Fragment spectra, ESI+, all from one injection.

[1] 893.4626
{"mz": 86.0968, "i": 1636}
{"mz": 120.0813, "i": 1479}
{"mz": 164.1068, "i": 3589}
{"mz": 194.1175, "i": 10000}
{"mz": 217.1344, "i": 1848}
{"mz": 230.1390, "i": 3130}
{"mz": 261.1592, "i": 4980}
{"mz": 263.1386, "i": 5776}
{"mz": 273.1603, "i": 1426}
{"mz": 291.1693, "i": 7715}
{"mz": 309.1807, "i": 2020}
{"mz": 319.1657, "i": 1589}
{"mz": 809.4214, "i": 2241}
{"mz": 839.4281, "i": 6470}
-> Mass differences fit 3 H2O to 839.4281. By mass alone: 120.0813 C8H10N+, 86.0968 C5H12N+. RT 2.7 min.

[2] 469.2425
{"mz": 84.0447, "i": 215} C4H6NO+
{"mz": 86.0964, "i": 647} C5H12N+
{"mz": 138.0524, "i": 810} C5H9NNaO2+
{"mz": 177.0547, "i": 202} C10H9O3+
{"mz": 188.0682, "i": 212} C9H11NNaO2+
{"mz": 225.1210, "i": 2252} C9H18N2NaO3+
{"mz": 285.1201, "i": 197}
{"mz": 322.1734, "i": 4622} C14H25N3NaO4+
{"mz": 469.2420, "i": 10000} C23H34N4NaO5+ (precursor)
-> C23H34N4NaO5+; most likely C23H34N4O5 as [M+Na]+. No structure assigned. Likely class: Polypeptides. (p = 0.82). RT 2.7 min.

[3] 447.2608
{"mz": 86.0965, "i": 1184} C5H12N+
{"mz": 157.1336, "i": 1145} C8H17N2O+
{"mz": 263.1387, "i": 10000} C14H19N2O3+
-> C23H35N4O5+; most likely C23H34N4O5 as [M+H]+. No structure assigned. Likely class: Polypeptides. This scan alone may not settle the call. (p = 0.85). RT 2.7 min.

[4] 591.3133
{"mz": 86.0964, "i": 1603} C5H12N+
{"mz": 105.0658, "i": 2053} C3H9N2O2+
{"mz": 120.0807, "i": 662} C8H10N+
{"mz": 181.0604, "i": 1113} C8H9N2O3+
{"mz": 198.0869, "i": 597} C8H12N3O3+
{"mz": 199.0709, "i": 505} C8H11N2O4+
{"mz": 216.0980, "i": 5288} C8H14N3O4+
{"mz": 263.1387, "i": 10000} C14H19N2O3+
{"mz": 311.1708, "i": 557}
{"mz": 329.1812, "i": 1445} C14H25N4O5+
{"mz": 376.2232, "i": 941} C20H30N3O4+
-> C28H43N6O8+; most likely C28H42N6O8 as [M+H]+. No structure assigned. This scan alone may not settle the call. (p = 0.79). RT 2.7 min.

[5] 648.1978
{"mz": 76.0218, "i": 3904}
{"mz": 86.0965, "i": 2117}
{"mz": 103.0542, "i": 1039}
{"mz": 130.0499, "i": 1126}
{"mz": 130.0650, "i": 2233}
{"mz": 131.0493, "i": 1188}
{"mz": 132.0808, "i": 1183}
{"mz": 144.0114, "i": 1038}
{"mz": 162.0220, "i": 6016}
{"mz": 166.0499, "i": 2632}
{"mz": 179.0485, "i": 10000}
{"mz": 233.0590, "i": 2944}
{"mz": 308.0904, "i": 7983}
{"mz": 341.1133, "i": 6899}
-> By mass alone: 132.0808 C9H10N+, 130.0650 C9H8N+, 130.0499 C5H8NO3+, 103.0542 C8H7+, 86.0965 C5H12N+. RT 2.7 min.

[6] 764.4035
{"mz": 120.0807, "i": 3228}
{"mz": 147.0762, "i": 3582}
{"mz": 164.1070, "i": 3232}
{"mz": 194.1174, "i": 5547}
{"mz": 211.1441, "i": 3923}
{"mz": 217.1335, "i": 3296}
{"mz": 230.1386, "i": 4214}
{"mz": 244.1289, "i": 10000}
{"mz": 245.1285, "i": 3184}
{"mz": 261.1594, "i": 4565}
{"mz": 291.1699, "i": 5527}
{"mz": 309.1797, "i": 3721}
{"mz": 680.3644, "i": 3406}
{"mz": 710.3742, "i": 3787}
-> Mass differences fit 3 H2O to 710.3742. By mass alone: 147.0762 C5H11N2O3+, 120.0807 C8H10N+. RT 2.7 min.

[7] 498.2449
{"mz": 86.0965, "i": 6729} C5H12N+
{"mz": 120.0807, "i": 5947} C8H10N+
{"mz": 128.1069, "i": 10000} C7H14NO+
{"mz": 162.0912, "i": 3022} C10H12NO+
{"mz": 177.0546, "i": 3662} C10H9O3+
{"mz": 223.1078, "i": 2876} C11H15N2O3+
{"mz": 233.1647, "i": 1932} C14H21N2O+
{"mz": 234.1125, "i": 2491} C13H16NO3+
{"mz": 261.1588, "i": 1151} C15H21N2O2+
{"mz": 275.1751, "i": 4851} C16H23N2O2+
{"mz": 285.1593, "i": 1405} C17H21N2O2+
{"mz": 303.1693, "i": 1959} C17H23N2O3+
{"mz": 322.2120, "i": 1466} C17H28N3O3+
{"mz": 378.2025, "i": 2469} C19H28N3O5+
-> Best ion formula, uncertain: C23H36N3O9+. (p = 0.56). RT 2.7 min.

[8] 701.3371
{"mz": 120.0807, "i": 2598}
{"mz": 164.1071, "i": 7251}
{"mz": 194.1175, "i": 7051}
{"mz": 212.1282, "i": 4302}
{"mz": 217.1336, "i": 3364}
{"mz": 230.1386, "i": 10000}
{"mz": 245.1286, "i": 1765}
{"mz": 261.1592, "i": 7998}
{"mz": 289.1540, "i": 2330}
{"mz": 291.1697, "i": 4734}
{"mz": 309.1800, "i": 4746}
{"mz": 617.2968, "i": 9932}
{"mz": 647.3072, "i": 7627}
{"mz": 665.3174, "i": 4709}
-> Tentative formulas, best first: C41H47F2N2O6+, score 0.84. Top candidate: [M+H]+ of C41H46F2N2O6. Under C41H47F2N2O6+: main product ions: 665.3174 C41H43F2N2O4+, 647.3072 C41H41F2N2O3+, 617.2968 C40H39F2N2O2+, 230.1386 C11H20NO4+, 120.0807 C8H10N+. Mass differences fit 2 H2O to 665.3174, 3 H2O to 647.3072. RT 2.7 min.

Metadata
Organism or sample type: Zea mays, Bacillus subtilis
MS platform: Q-Exactive
Preparation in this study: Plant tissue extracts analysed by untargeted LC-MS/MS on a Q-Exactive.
Material: seed
Time: time point T1
Title: Corn Time Laps II
Repository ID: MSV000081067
